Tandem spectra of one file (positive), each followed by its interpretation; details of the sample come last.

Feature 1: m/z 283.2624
261.894 759
247.242 417 C18H31+ loss of 2 H2O
233.900 826
186.221 999
135.118 480 C10H15+
121.101 431 C9H13+
97.102 582 C7H13+
95.086 625 C7H11+
83.086 677 C6H11+
81.070 466 C6H9+
Ion formula C18H35O2+; adduct and structure open. A better scan would help confirm this. (p = 0.96). Retention time: 520 s.

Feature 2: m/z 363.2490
251.129 164 C14H19O4+
200.240 150
150.029 128
149.023 999 C8H5O3+
139.002 87
Tentatively Diheptyl phthalate, CCCCCCCOC(=O)c1ccccc1C(=O)OCCCCCCC or a related isomer (C22H34O4, [M+H]+). (p = 0.54). Retention time: 522 s.
Candidates for C22H34O4 [M+H]+, with the chance of each: Diheptyl phthalate, CCCCCCCOC(=O)c1ccccc1C(=O)OCCCCCCC: 0.14 | Diisoheptyl phthalate, CC(C)CCCCOC(=O)c1ccccc1C(=O)OCCCCC(C)C: 0.05 | 2-O-nonyl 1-O-pentyl benzene-1,2-dicarboxylate, CCCCCCCCCOC(=O)c1ccccc1C(=O)OCCCCC: 0.04 | 2-tetradecoxycarbonylbenzoic acid, CCCCCCCCCCCCCCOC(=O)c1ccccc1C(=O)O: 0.03 | none of these: 0.74

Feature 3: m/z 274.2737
274.273 999 C16H36NO2+ precursor
257.230 62
256.268 51
210.222 111 C14H28N+ loss of C2H8O2
149.133 22 C11H17+
109.102 22 C8H13+
106.088 54 C4H12NO2+
95.087 26 C7H11+
88.077 45 C4H10NO+
81.071 20 C6H9+
Ion formula probably C16H36NO2+. A better scan would help confirm this. (p = 0.87). Retention time: 523 s.
Candidates for C16H32O2 [M+NH4]+, with the chance of each: Palmitic acid, CCCCCCCCCCCCCCCC(=O)O: 0.21 | none of these: 0.79

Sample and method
Acquired on: Q Exactive
Study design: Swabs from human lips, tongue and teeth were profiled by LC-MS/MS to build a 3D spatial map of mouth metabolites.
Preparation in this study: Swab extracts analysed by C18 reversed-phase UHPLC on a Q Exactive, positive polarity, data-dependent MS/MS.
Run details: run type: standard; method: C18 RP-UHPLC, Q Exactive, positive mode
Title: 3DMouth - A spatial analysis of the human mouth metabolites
